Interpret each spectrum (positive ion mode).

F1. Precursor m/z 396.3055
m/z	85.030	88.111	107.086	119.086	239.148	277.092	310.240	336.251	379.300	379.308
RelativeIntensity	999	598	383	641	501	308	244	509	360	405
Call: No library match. No formula scored well. Low-mass fragments fit 119.086 C9H11+, 107.086 C8H11+, 88.111 C5H14N+. RT 1.0 min.

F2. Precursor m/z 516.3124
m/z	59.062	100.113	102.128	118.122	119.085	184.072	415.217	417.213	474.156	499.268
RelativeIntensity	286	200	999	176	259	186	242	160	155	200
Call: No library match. Ranked ion formulas (unconfirmed): C33H42NO4+, score 0.25. Low-mass fragments fit 119.085 C9H11+, 118.122 C6H16NO+, 102.128 C6H16N+. RT 0.9 min.

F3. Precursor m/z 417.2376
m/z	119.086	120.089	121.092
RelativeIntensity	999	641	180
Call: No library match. Ranked ion formulas (unconfirmed): C23H33N2O5+, score 0.17. Low-mass fragments fit 119.086 C9H11+. RT 0.7 min.

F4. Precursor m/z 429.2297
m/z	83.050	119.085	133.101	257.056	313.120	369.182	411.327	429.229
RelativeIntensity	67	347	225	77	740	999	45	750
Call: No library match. Ranked ion formulas (unconfirmed): C26H29N4O2+, score 0.21. Low-mass fragments fit 133.101 C10H13+, 119.085 C9H11+, 83.050 C5H7O+. RT 0.9 min.

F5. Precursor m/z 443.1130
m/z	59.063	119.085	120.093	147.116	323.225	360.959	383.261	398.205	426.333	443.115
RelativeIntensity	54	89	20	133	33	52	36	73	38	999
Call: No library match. No formula scored well. Low-mass fragments fit 147.116 C11H15+, 119.085 C9H11+. RT 1.0 min.

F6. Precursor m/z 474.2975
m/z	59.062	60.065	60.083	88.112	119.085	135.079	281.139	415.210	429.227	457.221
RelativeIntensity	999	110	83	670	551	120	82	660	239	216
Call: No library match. No formula scored well. Low-mass fragments fit 119.085 C9H11+, 88.112 C5H14N+. RT 0.8 min.

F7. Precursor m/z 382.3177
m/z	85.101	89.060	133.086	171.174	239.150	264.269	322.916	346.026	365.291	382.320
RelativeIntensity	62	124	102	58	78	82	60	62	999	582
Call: C19H44NO6+; most likely C19H40O6 as [M+NH4]+. No structure assigned. Likely class: Organooxygen compounds. This scan alone may not settle the call. RT 1.0 min.
Possible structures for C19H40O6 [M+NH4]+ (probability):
CC(C)CCCCCCOCCOCCOCCOCCOCCO, p=0.08
3,6,9,12,15-Pentaoxatetracosan-1-ol, CCCCCCCCCOCCOCCOCCOCCOCCO, p=0.05
CCC(C)CCCCCOCCOCCOCCOCCOCCO, p=0.05
other, p=0.82
Peak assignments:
85.101 C6H13+
89.060 C4H9O2+
133.086 C6H13O3+
171.174 C11H23O+
239.150 C10H23O6+
264.269 C18H34N+
365.291 C19H41O6+ (NH3 lost)
382.320 C19H44NO6+ precursor

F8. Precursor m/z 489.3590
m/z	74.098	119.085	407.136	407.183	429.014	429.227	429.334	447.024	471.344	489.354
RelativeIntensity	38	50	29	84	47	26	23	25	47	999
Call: Composition C30H49O5+; not identified further. RT 0.9 min.

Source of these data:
Sample: run type: pooled QC
Dataset: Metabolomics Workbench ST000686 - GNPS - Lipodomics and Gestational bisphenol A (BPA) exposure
